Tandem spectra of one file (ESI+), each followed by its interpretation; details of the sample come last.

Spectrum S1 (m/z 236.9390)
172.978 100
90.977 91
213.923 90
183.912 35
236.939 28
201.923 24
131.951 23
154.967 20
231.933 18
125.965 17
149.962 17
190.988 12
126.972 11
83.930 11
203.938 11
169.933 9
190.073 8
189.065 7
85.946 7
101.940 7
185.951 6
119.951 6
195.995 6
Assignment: Reads as inorganic or metal-containing ion. (p = 0.80). Observed at 5.1 min.

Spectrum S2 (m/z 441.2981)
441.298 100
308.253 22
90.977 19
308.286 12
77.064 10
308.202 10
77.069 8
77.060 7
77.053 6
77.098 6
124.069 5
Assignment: Ion formula probably C26H42NaO4+. A better scan would help confirm this. Observed at 5.1 min.

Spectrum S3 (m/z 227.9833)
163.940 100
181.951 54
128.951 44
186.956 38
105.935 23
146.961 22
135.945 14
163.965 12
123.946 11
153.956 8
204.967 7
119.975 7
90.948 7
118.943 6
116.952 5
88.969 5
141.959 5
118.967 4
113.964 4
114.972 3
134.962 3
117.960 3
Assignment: Reads as inorganic or metal-containing ion. (p = 0.80). Observed at 5.0 min.

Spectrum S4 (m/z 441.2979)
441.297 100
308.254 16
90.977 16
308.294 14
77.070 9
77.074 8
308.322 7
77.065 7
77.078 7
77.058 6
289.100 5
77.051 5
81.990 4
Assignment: Ion formula probably C26H42NaO4+. A better scan would help confirm this. Observed at 4.8 min.

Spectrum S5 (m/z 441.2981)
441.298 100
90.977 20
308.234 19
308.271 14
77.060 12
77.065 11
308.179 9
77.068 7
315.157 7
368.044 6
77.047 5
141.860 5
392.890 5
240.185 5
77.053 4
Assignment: Ion formula probably C26H42NaO4+. A better scan would help confirm this. Observed at 5.2 min.

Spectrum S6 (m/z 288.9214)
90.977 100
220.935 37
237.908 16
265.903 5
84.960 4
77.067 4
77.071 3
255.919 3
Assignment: Reads as inorganic or metal-containing ion. (p = 0.80). Observed at 4.9 min.

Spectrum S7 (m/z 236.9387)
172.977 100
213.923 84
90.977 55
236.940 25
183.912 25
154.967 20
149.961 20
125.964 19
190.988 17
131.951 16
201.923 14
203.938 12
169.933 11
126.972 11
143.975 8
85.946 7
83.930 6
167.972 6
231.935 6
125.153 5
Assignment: Reads as inorganic or metal-containing ion. (p = 0.80). Observed at 5.2 min.

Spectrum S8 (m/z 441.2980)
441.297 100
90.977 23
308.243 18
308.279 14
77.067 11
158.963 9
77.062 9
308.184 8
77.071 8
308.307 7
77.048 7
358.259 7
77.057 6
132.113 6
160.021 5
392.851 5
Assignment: Ion formula probably C26H42NaO4+. A better scan would help confirm this. Observed at 5.0 min.

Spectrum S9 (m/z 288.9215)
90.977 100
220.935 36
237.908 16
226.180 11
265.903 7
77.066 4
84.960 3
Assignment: Reads as inorganic or metal-containing ion. (p = 0.80). Observed at 5.2 min.

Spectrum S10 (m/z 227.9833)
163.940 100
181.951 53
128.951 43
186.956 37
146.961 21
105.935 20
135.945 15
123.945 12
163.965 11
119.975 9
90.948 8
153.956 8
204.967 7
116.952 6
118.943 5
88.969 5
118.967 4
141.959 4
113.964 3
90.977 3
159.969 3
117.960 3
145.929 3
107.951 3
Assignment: Reads as inorganic or metal-containing ion. (p = 0.80). Observed at 5.1 min.

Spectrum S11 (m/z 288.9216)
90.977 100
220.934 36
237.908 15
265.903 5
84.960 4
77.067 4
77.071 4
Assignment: Reads as inorganic or metal-containing ion. (p = 0.80). Observed at 5.2 min.

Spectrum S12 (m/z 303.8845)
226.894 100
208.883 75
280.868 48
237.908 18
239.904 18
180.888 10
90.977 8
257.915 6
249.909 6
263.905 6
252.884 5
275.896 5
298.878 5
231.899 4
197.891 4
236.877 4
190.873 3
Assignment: Reads as inorganic or metal-containing ion. (p = 0.80). Observed at 5.2 min.

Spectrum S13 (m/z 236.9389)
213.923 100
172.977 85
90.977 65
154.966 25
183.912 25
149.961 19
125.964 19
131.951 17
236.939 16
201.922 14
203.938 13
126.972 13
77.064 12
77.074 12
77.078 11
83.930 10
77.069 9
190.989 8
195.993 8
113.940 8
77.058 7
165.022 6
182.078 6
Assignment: Reads as inorganic or metal-containing ion. (p = 0.80). Observed at 4.9 min.

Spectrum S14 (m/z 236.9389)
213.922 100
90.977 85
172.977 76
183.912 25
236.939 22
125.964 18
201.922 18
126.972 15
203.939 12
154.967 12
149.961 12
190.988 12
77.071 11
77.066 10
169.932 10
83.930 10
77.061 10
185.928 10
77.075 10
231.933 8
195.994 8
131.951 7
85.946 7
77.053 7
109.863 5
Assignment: Reads as inorganic or metal-containing ion. (p = 0.80). Observed at 4.8 min.

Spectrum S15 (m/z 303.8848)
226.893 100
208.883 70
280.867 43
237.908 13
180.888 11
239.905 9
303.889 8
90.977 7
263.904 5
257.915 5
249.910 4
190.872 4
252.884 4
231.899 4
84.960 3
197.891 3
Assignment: Reads as inorganic or metal-containing ion. (p = 0.80). Observed at 4.8 min.

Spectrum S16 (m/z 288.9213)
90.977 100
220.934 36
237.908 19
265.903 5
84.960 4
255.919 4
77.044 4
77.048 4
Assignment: Reads as inorganic or metal-containing ion. (p = 0.80). Observed at 5.0 min.

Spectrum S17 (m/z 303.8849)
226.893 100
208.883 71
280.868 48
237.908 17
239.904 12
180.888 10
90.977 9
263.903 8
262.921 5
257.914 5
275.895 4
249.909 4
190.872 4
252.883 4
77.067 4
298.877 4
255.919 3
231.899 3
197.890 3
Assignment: Reads as inorganic or metal-containing ion. (p = 0.80). Observed at 5.1 min.

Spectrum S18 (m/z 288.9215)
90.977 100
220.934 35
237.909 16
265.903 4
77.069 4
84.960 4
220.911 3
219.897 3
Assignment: Reads as inorganic or metal-containing ion. (p = 0.80). Observed at 5.1 min.

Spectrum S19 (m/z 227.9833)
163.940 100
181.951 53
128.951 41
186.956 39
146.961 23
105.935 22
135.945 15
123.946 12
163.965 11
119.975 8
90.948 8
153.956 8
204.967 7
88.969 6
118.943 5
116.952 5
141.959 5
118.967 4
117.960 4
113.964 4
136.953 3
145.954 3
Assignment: Reads as inorganic or metal-containing ion. (p = 0.80). Observed at 5.1 min.

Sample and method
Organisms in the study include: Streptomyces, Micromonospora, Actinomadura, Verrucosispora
Instrument: Q Exactive
Strain: PTE-046
Medium: medium A1
Material: bacterial culture crude extract
Time: 7 days
Method: Q Exactive, C18, positive mode
Extract: ethyl acetate
Title: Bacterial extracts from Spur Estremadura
